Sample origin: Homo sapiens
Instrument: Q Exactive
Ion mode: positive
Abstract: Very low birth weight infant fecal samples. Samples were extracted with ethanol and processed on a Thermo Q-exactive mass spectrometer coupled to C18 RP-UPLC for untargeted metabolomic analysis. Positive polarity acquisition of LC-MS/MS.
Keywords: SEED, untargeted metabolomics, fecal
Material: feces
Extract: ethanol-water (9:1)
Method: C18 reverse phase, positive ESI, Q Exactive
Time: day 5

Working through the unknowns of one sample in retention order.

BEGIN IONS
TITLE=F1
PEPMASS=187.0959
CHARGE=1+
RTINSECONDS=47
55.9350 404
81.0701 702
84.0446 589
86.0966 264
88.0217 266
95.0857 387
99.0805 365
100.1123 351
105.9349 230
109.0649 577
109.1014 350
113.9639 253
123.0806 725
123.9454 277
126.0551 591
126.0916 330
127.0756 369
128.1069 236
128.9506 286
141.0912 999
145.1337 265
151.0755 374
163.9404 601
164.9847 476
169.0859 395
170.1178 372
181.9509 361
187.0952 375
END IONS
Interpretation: Mass differences fit H2O to 169.0859, 2 H2O to 151.0755, CH2O2 to 141.0912, CH2O2 + H2O to 123.0806. Low-mass fragments fit 109.1014 C8H13+, 95.0857 C7H11+, 81.0701 C6H9+.

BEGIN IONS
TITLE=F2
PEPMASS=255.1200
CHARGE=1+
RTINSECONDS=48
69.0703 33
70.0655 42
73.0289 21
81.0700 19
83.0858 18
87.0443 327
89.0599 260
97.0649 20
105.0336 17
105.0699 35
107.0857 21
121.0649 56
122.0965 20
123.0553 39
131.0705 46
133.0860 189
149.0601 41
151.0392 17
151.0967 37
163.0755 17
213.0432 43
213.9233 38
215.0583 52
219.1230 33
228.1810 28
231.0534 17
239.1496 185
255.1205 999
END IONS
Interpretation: Low-mass fragments fit 122.0965 C8H12N+, 105.0699 C8H9+, 89.0599 C4H9O2+, 87.0443 C4H7O2+, 83.0858 C6H11+, 81.0700 C6H9+, 73.0289 C3H5O2+, 70.0655 C4H8N+, 69.0703 C5H9+. Possible markers: 89.0599 (polyethylene glycol unit).

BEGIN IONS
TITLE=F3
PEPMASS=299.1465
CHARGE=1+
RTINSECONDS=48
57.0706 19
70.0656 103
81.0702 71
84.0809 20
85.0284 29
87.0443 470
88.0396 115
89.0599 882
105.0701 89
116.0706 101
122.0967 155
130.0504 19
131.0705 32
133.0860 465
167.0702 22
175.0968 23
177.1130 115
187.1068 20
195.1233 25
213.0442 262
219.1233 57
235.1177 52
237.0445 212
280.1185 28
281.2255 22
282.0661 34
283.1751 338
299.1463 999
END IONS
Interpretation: Low-mass fragments fit 122.0967 C8H12N+, 116.0706 C5H10NO2+, 105.0701 C8H9+, 89.0599 C4H9O2+, 88.0396 C3H6NO2+, 87.0443 C4H7O2+, 81.0702 C6H9+, 70.0656 C4H8N+. Possible markers: 89.0599 (polyethylene glycol unit).

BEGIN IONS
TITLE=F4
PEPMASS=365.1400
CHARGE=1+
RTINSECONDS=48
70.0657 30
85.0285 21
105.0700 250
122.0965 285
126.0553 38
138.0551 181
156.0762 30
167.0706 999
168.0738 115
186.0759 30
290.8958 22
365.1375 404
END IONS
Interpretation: Low-mass fragments fit 122.0965 C8H12N+, 105.0700 C8H9+.

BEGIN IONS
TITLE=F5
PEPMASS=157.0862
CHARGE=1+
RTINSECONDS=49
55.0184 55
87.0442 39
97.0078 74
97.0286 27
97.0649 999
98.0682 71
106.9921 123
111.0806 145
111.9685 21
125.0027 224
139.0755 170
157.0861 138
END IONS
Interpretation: C8H13O3+; most likely C8H12O3 as [M+H]+. No structure assigned.
Structure candidates for C8H12O3 [M+H]+, most likely first: 6-(2-oxopropyl)oxan-2-one, CC(=O)CC1CCCC(=O)O1, p=0.14; 5-butanoyloxolan-2-one, CCCC(=O)C1CCC(=O)O1, p=0.08; 3-(3-oxobutyl)oxolan-2-one, CC(=O)CCC1CCOC1=O, p=0.04; not listed, p=0.74
Peak assignments: m/z 55.0184 C3H3O+; m/z 97.0649 C6H9O+ (loss of C2H4O2); m/z 111.0806 C7H11O+ (loss of CH2O2); m/z 139.0755 C8H11O2+ (loss of H2O); m/z 157.0861 C8H13O3+ precursor

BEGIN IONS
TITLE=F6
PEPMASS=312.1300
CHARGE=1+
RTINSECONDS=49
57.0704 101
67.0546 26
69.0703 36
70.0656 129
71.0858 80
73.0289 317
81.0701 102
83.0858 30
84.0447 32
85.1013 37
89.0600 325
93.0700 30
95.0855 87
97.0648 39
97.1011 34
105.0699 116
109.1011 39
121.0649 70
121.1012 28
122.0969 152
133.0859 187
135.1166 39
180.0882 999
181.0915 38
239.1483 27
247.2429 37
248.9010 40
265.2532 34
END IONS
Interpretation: C12H18N5O5+; most likely C12H17N5O5 as [M+H]+. No structure assigned. Class: Purine nucleosides.
Structure candidates for C12H17N5O5 [M+H]+, most likely first: N2,N2-Dimethylguanosine, CN(C)c1nc2c(ncn2C2OC(CO)C(O)C2O)c(=O)[nH]1, p=0.16; OCCNc1ncnc2c1ncn2C1OC(CO)C(O)C1O, p=0.03; not listed, p=0.81
Peak assignments: m/z 57.0704 C4H9+; m/z 70.0656 C4H8N+; m/z 71.0858 C5H11+; m/z 73.0289 C3H5O2+; m/z 81.0701 C6H9+; m/z 89.0600 C4H9O2+; m/z 95.0855 C7H11+; m/z 105.0699 C8H9+; m/z 121.0649 C8H9O+; m/z 122.0969 C8H12N+; m/z 133.0859 C6H13O3+; m/z 180.0882 C7H10N5O+

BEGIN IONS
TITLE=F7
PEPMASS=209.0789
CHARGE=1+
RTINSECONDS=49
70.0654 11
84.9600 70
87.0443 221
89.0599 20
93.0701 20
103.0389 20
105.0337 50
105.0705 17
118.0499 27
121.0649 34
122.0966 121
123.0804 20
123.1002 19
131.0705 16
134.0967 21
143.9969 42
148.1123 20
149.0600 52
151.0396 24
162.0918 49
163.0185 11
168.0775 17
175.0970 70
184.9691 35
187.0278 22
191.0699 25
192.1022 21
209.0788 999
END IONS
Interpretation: Tentative composition C9H14NaO4+.

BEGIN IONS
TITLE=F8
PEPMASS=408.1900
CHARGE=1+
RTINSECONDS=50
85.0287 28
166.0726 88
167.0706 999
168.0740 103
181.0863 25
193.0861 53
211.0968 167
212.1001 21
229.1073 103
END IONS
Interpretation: Tentatively COc1cc(CC(O)CO)cc(OC)c1OC1OC(CO)C(O)C(O)C1O or a related isomer (C17H26O10, [M+NH4]+).
Structure candidates for C17H26O10 [M+NH4]+, most likely first: COc1cc(CC(O)CO)cc(OC)c1OC1OC(CO)C(O)C(O)C1O, p=0.53; Todatriol glucoside, COc1cc(CC(O)COC2OC(CO)C(O)C(O)C2O)cc(O)c1OC, p=0.10; COc1cc(CC(O)COC2OC(CO)C(O)C(O)C2O)cc(OC)c1O, p=0.06; not listed, p=0.31
Peak assignments: m/z 167.0706 C9H11O3+; m/z 193.0861 C11H13O3+; m/z 211.0968 C11H15O4+; m/z 229.1073 C11H17O5+
